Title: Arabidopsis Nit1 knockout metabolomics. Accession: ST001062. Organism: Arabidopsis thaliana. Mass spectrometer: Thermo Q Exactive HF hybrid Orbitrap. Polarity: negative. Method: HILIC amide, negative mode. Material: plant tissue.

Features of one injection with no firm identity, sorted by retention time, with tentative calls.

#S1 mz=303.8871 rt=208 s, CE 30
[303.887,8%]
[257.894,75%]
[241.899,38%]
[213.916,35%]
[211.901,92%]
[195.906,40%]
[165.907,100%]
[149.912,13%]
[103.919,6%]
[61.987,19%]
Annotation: Reads as inorganic or metal-containing ion.

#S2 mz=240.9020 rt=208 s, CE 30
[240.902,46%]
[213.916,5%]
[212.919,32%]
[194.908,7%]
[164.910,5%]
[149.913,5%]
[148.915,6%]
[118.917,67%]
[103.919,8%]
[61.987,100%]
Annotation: Reads as inorganic or metal-containing ion.

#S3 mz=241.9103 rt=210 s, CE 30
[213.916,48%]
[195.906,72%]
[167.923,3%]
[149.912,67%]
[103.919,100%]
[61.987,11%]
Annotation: Reads as inorganic or metal-containing ion. The spectrum may be mixed.

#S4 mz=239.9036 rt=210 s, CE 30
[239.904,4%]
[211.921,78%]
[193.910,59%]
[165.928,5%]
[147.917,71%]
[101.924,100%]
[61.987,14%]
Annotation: Reads as inorganic or metal-containing ion.

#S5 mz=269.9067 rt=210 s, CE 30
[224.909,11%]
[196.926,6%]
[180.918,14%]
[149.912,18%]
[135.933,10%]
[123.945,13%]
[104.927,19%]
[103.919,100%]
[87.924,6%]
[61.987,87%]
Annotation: Reads as inorganic or metal-containing ion.

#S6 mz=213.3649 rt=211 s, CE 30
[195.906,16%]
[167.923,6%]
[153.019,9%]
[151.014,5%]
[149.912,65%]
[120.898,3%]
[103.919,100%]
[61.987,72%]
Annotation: Reads as inorganic or metal-containing ion.

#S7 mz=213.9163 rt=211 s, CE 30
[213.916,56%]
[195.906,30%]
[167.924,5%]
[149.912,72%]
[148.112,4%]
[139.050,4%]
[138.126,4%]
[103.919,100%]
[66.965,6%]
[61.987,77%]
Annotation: Reads as inorganic or metal-containing ion.

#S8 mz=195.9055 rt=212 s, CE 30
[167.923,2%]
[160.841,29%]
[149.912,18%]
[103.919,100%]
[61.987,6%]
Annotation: Reads as inorganic or metal-containing ion.

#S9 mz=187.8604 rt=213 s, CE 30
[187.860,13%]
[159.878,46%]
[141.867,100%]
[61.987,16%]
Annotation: Reads as inorganic or metal-containing ion.

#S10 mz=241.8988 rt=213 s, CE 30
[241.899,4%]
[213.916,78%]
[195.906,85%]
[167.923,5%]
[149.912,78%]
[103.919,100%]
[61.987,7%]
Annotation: Reads as inorganic or metal-containing ion.

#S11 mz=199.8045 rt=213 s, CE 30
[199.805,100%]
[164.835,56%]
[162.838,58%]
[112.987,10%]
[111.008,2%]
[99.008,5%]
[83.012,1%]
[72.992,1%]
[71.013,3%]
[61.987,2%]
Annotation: Reads as inorganic or metal-containing ion.

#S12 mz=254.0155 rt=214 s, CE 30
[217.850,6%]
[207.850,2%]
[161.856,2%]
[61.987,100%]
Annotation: Reads as inorganic or metal-containing ion.

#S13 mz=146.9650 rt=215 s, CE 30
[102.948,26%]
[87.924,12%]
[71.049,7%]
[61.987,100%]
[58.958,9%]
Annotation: Reads as inorganic or metal-containing ion. A better scan would help confirm this.

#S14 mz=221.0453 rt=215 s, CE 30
[221.045,8%] (C11H9O5- precursor)
[203.035,4%]
[194.028,2%]
[177.055,4%]
[174.841,6%]
[162.839,2%]
[159.044,9%] (C10H7O2- (loss of CH2O3))
[133.065,100%] (C9H9O- (loss of C2O4))
[131.049,6%] (C9H7O- (loss of C2H2O4))
[55.018,4%]
Annotation: Likely 2-Succinylbenzoate, O=C(O)CCC(=O)c1ccccc1C(=O)O (C11H10O5, [M-H]-). Likely class: Organooxygen compounds.
Structure candidates for C11H10O5 [M-H]-, most likely first: 2-Succinylbenzoate, O=C(O)CCC(=O)c1ccccc1C(=O)O: 74%; something else: 26%

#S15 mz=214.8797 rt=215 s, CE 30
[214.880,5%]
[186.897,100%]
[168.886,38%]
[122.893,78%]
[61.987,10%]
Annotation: Reads as inorganic or metal-containing ion.
